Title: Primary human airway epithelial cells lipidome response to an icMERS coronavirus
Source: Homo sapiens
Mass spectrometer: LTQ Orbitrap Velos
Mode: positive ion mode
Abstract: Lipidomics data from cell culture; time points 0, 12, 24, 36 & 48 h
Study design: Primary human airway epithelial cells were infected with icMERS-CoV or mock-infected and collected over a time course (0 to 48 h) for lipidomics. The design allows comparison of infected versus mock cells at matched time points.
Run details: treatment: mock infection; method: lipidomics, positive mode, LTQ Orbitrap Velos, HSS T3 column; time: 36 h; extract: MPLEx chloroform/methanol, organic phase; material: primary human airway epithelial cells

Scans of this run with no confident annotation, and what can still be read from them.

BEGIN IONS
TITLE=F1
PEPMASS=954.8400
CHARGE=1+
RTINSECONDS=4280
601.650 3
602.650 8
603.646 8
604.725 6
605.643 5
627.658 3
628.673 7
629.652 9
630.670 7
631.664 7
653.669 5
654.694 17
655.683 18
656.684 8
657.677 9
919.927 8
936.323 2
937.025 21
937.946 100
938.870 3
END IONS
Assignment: Tentative composition C61H110NO6+. The selected precursor is its M+2 isotope peak.

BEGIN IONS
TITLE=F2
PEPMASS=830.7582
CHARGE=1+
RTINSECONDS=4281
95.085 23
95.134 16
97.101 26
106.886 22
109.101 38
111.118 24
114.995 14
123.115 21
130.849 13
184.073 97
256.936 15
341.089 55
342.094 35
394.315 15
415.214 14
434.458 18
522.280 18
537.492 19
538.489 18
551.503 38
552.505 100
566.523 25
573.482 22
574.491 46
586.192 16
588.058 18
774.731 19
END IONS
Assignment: Fragments with one fitting formula: 109.101 C8H13+, 97.101 C7H13+, 95.085 C7H11+.

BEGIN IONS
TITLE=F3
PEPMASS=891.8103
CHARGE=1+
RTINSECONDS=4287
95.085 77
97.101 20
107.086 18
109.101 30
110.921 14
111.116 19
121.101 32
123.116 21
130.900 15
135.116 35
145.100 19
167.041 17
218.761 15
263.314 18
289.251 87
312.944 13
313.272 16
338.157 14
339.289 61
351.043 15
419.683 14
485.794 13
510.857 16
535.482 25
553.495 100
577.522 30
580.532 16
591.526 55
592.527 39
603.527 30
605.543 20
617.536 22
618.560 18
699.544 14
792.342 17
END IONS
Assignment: Fragments with one fitting formula: 135.116 C10H15+, 123.116 C9H15+, 121.101 C9H13+, 111.116 C8H15+, 109.101 C8H13+, 107.086 C8H11+, 97.101 C7H13+, 95.085 C7H11+.

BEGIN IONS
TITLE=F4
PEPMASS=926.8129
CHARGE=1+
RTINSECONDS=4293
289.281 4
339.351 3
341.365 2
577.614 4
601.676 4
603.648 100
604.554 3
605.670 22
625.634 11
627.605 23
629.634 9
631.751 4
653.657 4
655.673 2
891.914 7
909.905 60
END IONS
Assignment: Tentative composition C59H108NO6+.

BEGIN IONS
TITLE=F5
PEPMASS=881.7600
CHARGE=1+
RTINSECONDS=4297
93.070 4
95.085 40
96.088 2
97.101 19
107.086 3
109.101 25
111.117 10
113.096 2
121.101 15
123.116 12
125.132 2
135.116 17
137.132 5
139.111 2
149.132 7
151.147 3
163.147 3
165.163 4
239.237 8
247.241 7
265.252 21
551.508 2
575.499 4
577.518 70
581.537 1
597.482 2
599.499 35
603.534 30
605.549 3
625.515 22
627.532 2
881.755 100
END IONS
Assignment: C55H102NaO6+; most likely C55H102O6 as [M+Na]+. No structure assigned. Likely class: Glycerolipids.
Peaks: 93.070: C7H9+ | 95.085: C7H11+ | 97.101: C7H13+ | 107.086: C8H11+ | 109.101: C8H13+ | 111.117: C8H15+ | 121.101: C9H13+ | 123.116: C9H15+ | 135.116: C10H15+ | 137.132: C10H17+ | 149.132: C11H17+ | 151.147: C11H19+ | 163.147: C12H19+ | 165.163: C12H21+ | 239.237: C16H31O+ | 247.241: C18H31+ | 265.252: C18H33O+ | 575.499: C35H68NaO4+ | 625.515: C39H70NaO4+ | 881.755: precursor

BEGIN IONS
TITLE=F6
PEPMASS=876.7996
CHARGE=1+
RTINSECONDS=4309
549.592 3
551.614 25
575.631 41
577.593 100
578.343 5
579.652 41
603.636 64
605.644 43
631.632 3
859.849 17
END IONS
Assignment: Tentative composition C55H106NO6+.
Peaks: 551.614: C38H79O+ | 577.593: C39H77O2+

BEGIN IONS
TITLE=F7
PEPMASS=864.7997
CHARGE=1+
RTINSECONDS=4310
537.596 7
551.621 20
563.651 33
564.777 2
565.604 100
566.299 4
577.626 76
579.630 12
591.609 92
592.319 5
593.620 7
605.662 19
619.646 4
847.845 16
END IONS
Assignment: The ion is C54H106NO6+. Likely class: Glycerolipids. This scan alone may not settle the call.
Peaks: 537.596: C37H77O+ | 563.651: C40H83+ | 577.626: C40H81O+ | 591.609: C40H79O2+ | 593.620: C40H81O2+

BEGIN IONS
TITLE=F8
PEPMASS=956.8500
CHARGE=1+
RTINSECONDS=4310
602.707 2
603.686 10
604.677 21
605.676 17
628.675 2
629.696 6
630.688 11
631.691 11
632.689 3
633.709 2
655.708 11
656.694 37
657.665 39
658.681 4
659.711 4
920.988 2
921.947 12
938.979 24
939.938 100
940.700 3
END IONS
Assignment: Tentative composition C61H112NO6+. The selected precursor is its M+2 isotope peak.

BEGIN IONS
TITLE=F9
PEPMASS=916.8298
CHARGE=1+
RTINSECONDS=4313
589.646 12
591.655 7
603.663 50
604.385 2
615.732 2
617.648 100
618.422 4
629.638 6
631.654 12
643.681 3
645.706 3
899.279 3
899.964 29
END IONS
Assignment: Tentative composition C58H110NO6+. This scan alone may not settle the call.

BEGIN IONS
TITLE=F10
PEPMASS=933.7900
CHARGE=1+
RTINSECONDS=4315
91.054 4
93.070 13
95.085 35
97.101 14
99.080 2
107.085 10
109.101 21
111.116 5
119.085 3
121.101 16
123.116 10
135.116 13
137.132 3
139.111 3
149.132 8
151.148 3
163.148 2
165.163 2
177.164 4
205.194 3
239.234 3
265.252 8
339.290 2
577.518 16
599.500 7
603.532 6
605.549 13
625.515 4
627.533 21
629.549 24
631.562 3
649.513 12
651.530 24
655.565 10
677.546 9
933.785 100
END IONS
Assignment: Tentative composition C59H106NaO6+.
Peaks: 91.054: C7H7+ | 93.070: C7H9+ | 95.085: C7H11+ | 97.101: C7H13+ | 99.080: C6H11O+ | 107.085: C8H11+ | 109.101: C8H13+ | 111.116: C8H15+ | 119.085: C9H11+ | 121.101: C9H13+ | 123.116: C9H15+ | 135.116: C10H15+ | 137.132: C10H17+ | 139.111: C9H15O+ | 149.132: C11H17+ | 151.148: C11H19+ | 163.148: C12H19+ | 165.163: C12H21+ | 177.164: C13H21+ | 205.194: C15H25+ | 265.252: C18H33O+ | 339.290: C21H39O3+ | 649.513: C41H70NaO4+ | 651.530: C41H72NaO4+ | 677.546: C43H74NaO4+ | 933.785: precursor

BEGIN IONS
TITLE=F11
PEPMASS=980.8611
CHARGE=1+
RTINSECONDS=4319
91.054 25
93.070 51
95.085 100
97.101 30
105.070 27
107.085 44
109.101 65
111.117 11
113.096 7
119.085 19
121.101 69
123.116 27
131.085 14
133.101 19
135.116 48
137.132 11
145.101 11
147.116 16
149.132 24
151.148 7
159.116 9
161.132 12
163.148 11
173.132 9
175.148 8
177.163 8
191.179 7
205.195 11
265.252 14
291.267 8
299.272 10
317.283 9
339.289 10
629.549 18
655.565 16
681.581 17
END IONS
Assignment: Tentative composition C63H114NO6+.
Peaks: 91.054: C7H7+ | 93.070: C7H9+ | 95.085: C7H11+ | 97.101: C7H13+ | 105.070: C8H9+ | 107.085: C8H11+ | 109.101: C8H13+ | 111.117: C8H15+ | 113.096: C7H13O+ | 119.085: C9H11+ | 121.101: C9H13+ | 123.116: C9H15+ | 131.085: C10H11+ | 133.101: C10H13+ | 135.116: C10H15+ | 137.132: C10H17+ | 145.101: C11H13+ | 147.116: C11H15+ | 149.132: C11H17+ | 151.148: C11H19+ | 159.116: C12H15+ | 161.132: C12H17+ | 163.148: C12H19+ | 173.132: C13H17+ | 175.148: C13H19+ | 177.163: C13H21+ | 191.179: C14H23+ | 205.195: C15H25+ | 265.252: C18H33O+ | 291.267: C20H35O+ | 299.272: C22H35+ | 317.283: C22H37O+ | 339.289: C21H39O3+ | 629.549: C41H73O4+ | 655.565: C43H75O4+ | 681.581: C45H77O4+

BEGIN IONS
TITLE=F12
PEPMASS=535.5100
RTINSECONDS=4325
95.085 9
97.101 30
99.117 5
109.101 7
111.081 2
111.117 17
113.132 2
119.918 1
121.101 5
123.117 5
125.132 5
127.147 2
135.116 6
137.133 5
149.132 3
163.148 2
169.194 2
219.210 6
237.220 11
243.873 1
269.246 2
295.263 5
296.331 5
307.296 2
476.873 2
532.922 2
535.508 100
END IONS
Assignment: Tentative composition C35H67O3+.
Peaks: 95.085: C7H11+ | 97.101: C7H13+ | 99.117: C7H15+ | 109.101: C8H13+ | 111.081: C7H11O+ | 111.117: C8H15+ | 113.132: C8H17+ | 121.101: C9H13+ | 123.117: C9H15+ | 125.132: C9H17+ | 127.147: C9H19+ | 135.116: C10H15+ | 137.133: C10H17+ | 149.132: C11H17+ | 163.148: C12H19+ | 169.194: C12H25+ | 219.210: C16H27+ | 237.220: C16H29O+ | 269.246: C17H33O2+ | 295.263: C19H35O2+ | 535.508: precursor

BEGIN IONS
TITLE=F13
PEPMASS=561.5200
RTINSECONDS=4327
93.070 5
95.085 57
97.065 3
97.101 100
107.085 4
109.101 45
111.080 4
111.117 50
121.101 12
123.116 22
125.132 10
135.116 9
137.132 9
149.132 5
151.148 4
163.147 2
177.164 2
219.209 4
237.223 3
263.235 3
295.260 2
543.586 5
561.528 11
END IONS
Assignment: Fragments with one fitting formula: 137.132 C10H17+, 135.116 C10H15+, 125.132 C9H17+, 123.116 C9H15+, 121.101 C9H13+, 111.117 C8H15+, 109.101 C8H13+, 97.101 C7H13+, 95.085 C7H11+, 93.070 C7H9+. Candidate ion formulas, none certain: C37H69O3+ 0.30; C32H69N2O5+ 0.10.

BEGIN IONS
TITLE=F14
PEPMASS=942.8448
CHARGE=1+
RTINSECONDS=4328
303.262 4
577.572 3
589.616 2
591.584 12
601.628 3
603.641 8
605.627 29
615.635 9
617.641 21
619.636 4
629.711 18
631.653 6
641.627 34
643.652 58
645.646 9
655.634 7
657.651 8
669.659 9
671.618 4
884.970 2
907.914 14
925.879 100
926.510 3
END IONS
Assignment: Tentative composition C60H112NO6+.

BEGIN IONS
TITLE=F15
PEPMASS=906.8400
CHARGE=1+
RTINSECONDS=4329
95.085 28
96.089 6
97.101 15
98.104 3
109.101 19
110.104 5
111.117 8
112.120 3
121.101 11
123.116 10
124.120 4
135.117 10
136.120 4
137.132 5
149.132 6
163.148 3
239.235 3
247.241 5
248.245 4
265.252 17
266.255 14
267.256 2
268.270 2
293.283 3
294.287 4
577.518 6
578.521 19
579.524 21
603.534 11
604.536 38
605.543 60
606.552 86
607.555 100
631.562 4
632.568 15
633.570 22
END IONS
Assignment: Fragments with one fitting formula: 149.132 C11H17+, 135.117 C10H15+, 123.116 C9H15+, 121.101 C9H13+, 111.117 C8H15+, 109.101 C8H13+, 97.101 C7H13+, 95.085 C7H11+.

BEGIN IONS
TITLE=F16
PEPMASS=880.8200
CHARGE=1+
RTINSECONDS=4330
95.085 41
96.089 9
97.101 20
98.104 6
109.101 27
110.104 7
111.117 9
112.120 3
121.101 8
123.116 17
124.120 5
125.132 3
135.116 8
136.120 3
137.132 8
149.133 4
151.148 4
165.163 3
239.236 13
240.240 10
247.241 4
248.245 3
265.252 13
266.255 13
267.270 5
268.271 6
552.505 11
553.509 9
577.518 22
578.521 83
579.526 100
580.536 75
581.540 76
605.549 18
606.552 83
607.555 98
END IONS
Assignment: Fragments with one fitting formula: 137.132 C10H17+, 135.116 C10H15+, 123.116 C9H15+, 121.101 C9H13+, 111.117 C8H15+, 109.101 C8H13+, 97.101 C7H13+, 95.085 C7H11+.
